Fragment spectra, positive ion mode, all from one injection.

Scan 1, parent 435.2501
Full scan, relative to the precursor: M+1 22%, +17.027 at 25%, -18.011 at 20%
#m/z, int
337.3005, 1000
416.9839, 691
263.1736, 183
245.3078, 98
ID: Ion formula probably C21H40O7P+. A better scan would help confirm this. Some main peaks are unassigned, so the spectrum may be mixed. It comes off at 2064 s. CE 35.

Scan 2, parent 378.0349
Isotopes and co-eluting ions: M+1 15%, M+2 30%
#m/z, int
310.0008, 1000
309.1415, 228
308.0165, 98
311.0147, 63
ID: Reads as inorganic or metal-containing ion. A better scan would help confirm this. Confidence 0.78. It comes off at 2066 s. CE 35.

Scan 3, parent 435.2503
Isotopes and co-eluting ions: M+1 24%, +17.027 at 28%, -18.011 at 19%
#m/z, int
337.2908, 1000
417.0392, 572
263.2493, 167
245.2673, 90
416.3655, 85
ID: Ion formula probably C21H40O7P+. A better scan would help confirm this. Some main peaks are unassigned, so the spectrum may be mixed. It comes off at 2066 s. CE 35.

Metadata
Listed for the study as a whole: Jatropha curcas, blank sample
MS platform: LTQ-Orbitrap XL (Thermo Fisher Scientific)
Sample metadata: tissue: fruit; dev stage: stage 3; isolate: KDRI2022_SE15_JC0003
Title: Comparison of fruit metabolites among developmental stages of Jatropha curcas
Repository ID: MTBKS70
